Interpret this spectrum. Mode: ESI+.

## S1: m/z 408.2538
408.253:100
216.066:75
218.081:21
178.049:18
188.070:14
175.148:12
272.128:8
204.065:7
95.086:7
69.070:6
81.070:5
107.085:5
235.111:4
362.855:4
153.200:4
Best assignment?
Best ion formula, uncertain: C26H34NO3+. Confidence 0.84. tR 11.5 min.
Annotated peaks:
408.253: C26H34NO3+ (precursor)
272.128: C16H18NO3+
235.111: C17H15O+
218.081: C12H12NO3+
216.066: C12H10NO3+
204.065: C11H10NO3+
188.070: C11H10NO2+
178.049: C9H8NO3+
175.148: C13H19+
107.085: C8H11+
95.086: C7H11+
81.070: C6H9+
69.070: C5H9+
Ranked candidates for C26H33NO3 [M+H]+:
CC1=CCCC2C1(C)CCC(C)C2(C)Cc1cc(O)c(-c2ccc[nH]c2=O)cc1O, p=0.13
CC1=CCCC2C1(C)CCC(C)C2(C)Cc1cc(O)cc(-c2ccc[nH]c2=O)c1O, p=0.08
C=C1CCCC2C1(C)CCC(C)C2(C)Cc1cc(O)c(-c2ccc[nH]c2=O)cc1O, p=0.06
C=C1CCCC2C1(C)CCC(C)C2(C)Cc1cc(O)cc(-c2ccc[nH]c2=O)c1O, p=0.04
other, p=0.69

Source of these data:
Instrument: Q Exactive
Run type: standard
Method: ddMS2 collision energy 45 eV with in-source fragmentation
Material: NIH natural products library pooled plates 8, 10, 18, 20, 28
Study: IIN - Benchmarking dataset - NIH Natural Products - Dilutions and in-source fragmentation experiments
Accession: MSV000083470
